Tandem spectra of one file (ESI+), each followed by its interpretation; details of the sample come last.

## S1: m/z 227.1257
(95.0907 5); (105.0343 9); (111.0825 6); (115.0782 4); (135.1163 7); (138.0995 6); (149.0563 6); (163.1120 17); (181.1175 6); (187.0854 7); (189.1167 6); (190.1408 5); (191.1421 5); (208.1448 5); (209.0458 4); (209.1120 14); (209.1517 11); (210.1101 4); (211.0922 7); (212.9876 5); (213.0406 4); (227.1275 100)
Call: Neutral losses: CH2O2 + H2O to 163.1120. The ion is C12H19O4+. A better scan would help confirm this. Retention time: 219 s.

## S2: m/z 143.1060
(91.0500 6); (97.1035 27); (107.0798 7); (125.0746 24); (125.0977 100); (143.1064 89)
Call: Likely formula C8H14O2 ([M+H]+, ion C8H15O2+). A better scan would help confirm this. Retention time: 200 s.
Candidates for C8H14O2 [M+H]+, with the chance of each: 0.35 CCCC1CCCC(=O)O1 | 0.08 gamma-Octanolactone, CCCCC1CCC(=O)O1 | 0.05 3-methyl-4-(2-methylpropyl)oxetan-2-one, CC(C)CC1OC(=O)C1C | 0.52 none of these

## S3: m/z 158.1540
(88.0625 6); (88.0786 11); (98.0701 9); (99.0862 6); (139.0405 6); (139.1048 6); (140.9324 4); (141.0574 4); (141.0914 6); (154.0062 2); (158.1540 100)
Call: Ion formula probably C9H20NO+. A better scan would help confirm this. Retention time: 221 s.

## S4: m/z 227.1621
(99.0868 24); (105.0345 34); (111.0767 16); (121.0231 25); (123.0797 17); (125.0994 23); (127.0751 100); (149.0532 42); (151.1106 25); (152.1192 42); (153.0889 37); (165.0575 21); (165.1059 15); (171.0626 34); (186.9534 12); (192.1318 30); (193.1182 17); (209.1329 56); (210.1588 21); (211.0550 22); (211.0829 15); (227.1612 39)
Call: Ion formula probably C13H23O3+. A better scan would help confirm this. Some main peaks are unassigned, so the spectrum may be mixed. Retention time: 209 s.

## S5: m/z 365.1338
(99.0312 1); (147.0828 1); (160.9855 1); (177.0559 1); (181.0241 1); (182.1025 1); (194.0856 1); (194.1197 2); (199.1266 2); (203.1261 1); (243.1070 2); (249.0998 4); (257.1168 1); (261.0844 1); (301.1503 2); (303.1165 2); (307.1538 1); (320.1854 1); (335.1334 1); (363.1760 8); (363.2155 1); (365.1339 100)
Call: The ion is C20H22NaO5+. This ion alone may not settle the call. Retention time: 218 s.

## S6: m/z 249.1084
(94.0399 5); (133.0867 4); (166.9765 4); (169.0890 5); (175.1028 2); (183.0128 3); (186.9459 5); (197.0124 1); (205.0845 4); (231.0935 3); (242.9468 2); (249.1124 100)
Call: The ion is C12H18NaO4+. This ion alone may not settle the call. Retention time: 219 s.

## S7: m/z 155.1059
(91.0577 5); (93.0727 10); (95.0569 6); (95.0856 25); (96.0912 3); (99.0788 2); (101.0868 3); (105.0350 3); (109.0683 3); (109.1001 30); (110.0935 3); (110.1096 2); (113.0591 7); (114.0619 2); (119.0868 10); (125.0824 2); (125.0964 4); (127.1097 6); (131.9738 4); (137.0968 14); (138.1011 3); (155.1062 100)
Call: Neutral losses: H2O to 137.0968, C3H6 to 113.0591, CH2O2 to 109.1001, C2H4O2 to 95.0856. Likely formula C9H14O2 ([M+H]+, ion C9H15O2+). A better scan would help confirm this. Retention time: 212 s.

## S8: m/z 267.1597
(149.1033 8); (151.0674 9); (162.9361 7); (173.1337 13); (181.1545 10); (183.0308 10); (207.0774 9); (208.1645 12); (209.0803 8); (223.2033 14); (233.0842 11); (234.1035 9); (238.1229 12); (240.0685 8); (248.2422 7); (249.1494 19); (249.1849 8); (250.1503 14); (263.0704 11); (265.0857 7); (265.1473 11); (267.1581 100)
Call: Neutral losses: H2O to 249.1494. Ion formula probably C15H23O4+. A better scan would help confirm this. Retention time: 221 s.

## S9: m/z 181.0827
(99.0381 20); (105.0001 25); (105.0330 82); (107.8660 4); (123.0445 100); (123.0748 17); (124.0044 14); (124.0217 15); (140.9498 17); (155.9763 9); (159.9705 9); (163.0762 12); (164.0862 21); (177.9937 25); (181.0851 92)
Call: Ion formula probably C8H14NaO3+. This ion alone may not settle the call. Retention time: 209 s.

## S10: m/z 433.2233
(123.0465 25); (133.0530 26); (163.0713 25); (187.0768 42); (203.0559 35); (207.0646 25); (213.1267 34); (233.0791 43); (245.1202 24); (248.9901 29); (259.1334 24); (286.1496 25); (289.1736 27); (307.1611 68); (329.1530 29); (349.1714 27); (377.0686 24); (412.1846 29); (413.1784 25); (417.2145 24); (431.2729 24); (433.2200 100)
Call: Ion formula probably C24H33O7+. A better scan would help confirm this. Some main peaks are unassigned, so the spectrum may be mixed. Retention time: 217 s.

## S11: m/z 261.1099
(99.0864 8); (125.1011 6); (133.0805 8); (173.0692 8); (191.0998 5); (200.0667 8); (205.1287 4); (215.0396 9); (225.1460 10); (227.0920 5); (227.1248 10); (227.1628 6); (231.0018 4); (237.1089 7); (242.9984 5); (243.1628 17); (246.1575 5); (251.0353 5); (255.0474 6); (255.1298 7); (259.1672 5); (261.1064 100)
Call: The ion is C13H18NaO4+. This ion alone may not settle the call. Retention time: 200 s.

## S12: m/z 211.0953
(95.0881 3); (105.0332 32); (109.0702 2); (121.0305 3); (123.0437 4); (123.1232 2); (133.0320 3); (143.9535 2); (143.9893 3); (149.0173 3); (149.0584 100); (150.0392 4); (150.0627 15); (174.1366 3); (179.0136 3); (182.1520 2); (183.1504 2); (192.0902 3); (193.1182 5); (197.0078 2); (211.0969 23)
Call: Likely 2-(2-Hydroxyethoxy)ethyl benzoate, O=C(OCCOCCO)c1ccccc1 (C11H14O4, [M+H]+). A better scan would help confirm this. Retention time: 209 s.
Candidates for C11H14O4 [M+H]+, with the chance of each: 0.76 2-(2-Hydroxyethoxy)ethyl benzoate, O=C(OCCOCCO)c1ccccc1 | 0.24 none of these

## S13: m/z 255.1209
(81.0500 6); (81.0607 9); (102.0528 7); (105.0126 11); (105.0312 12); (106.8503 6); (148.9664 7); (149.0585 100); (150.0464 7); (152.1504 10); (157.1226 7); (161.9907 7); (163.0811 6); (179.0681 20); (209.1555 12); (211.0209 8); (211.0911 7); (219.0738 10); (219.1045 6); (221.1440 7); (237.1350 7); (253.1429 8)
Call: Tentatively 2-[2-(2-hydroxyethoxy)ethoxy]ethyl benzoate, O=C(OCCOCCOCCO)c1ccccc1 (C13H18O5, [M+H]+). Class: Benzene and substituted derivatives. A better scan would help confirm this. Retention time: 206 s.
Candidates for C13H18O5 [M+H]+, with the chance of each: 0.70 2-[2-(2-hydroxyethoxy)ethoxy]ethyl benzoate, O=C(OCCOCCOCCO)c1ccccc1 | 0.30 none of these

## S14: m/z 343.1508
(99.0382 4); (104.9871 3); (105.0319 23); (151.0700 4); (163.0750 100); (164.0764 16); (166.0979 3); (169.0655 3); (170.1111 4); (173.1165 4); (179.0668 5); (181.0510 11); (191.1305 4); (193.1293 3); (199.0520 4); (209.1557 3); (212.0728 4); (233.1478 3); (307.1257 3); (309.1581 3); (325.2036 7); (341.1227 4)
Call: Fragments: 163.0750 C10H11O2+, 105.0319 C7H5O+. Tentatively Di(propylene glycol) dibenzoate, CC(COCC(C)OC(=O)c1ccccc1)OC(=O)c1ccccc1 (C20H22O5, [M+H]+). Retention time: 224 s.
Candidates for C20H22O5 [M+H]+, with the chance of each: 0.54 Di(propylene glycol) dibenzoate, CC(COCC(C)OC(=O)c1ccccc1)OC(=O)c1ccccc1 | 0.08 2-(2-benzoyloxypropoxy)propyl benzoate, CC(COC(=O)c1ccccc1)OCC(C)OC(=O)c1ccccc1 | 0.05 3-(3-benzoyloxypropoxy)propyl benzoate, O=C(OCCCOCCCOC(=O)c1ccccc1)c1ccccc1 | 0.33 none of these

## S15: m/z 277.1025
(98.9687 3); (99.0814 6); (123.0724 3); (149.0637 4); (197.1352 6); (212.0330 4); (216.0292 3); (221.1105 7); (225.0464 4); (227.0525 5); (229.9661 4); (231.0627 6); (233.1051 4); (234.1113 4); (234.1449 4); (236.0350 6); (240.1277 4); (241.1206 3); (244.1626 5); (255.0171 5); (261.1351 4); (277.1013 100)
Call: Neutral losses: C2H6O to 231.0627, HPO3 to 197.1352. No formula scored well. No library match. Retention time: 208 s.

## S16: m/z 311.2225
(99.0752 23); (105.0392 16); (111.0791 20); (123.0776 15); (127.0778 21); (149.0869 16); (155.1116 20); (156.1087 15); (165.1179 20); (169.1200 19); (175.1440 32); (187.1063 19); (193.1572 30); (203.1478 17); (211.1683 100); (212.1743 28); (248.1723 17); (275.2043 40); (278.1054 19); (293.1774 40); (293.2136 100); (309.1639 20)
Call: Neutral losses: H2O to 293.2136, 2 H2O to 275.2043. Ion formula probably C18H31O4+. A better scan would help confirm this. Some main peaks are unassigned, so the spectrum may be mixed. Retention time: 228 s.

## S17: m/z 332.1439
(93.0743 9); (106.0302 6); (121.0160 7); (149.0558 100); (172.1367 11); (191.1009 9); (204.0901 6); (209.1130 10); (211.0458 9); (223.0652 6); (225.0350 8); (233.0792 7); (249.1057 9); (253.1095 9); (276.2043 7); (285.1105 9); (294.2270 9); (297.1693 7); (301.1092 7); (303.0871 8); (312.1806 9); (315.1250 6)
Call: Ion formula probably C18H22NO5+. A better scan would help confirm this. Some main peaks are unassigned, so the spectrum may be mixed. Retention time: 211 s.

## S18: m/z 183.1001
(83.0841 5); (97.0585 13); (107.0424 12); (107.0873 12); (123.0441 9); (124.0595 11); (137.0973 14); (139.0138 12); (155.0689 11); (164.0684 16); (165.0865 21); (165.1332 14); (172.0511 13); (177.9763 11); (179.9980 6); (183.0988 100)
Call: Neutral losses: C2H4 to 155.0689. Ion formula probably C6H11N6O+. A better scan would help confirm this. Retention time: 204 s.

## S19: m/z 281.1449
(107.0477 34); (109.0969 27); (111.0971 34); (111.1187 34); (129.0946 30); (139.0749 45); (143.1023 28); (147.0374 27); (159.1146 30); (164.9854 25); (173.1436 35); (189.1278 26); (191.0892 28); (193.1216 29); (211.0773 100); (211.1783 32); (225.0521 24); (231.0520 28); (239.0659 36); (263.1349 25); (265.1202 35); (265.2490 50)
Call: Neutral losses: H2O to 263.1349. By mass alone: 111.1187 C8H15+. No formula scored well. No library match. Retention time: 218 s.

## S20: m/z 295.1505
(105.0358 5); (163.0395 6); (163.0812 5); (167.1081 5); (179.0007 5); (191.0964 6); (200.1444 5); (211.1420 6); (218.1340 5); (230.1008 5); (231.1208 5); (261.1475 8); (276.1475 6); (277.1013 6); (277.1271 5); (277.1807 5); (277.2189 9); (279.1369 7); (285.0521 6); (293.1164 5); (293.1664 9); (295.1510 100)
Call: Ion formula probably C16H23O5+. This spectrum alone may not be enough to confirm it. Retention time: 208 s.

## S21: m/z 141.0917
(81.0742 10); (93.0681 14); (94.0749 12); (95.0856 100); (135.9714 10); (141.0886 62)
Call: Neutral losses: CH2O2 to 95.0856. Candidate ion formulas, none certain: C8H13O2+ 0.35. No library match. Retention time: 217 s.

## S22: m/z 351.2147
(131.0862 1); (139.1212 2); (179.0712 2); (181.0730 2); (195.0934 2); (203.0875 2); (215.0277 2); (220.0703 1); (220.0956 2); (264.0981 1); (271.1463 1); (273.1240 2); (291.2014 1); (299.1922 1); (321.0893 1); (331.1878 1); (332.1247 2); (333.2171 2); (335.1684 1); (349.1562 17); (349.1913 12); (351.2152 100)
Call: Ion formula probably C18H32NaO5+. A better scan would help confirm this. Retention time: 223 s.

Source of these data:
Source given for the study: environmental samples
Acquired on: maXis
Material: soil swab near human cadaver
Setting: semi-arid steppe facility
Method: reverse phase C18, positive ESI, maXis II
Treatment: cadaver decomposition
Dataset: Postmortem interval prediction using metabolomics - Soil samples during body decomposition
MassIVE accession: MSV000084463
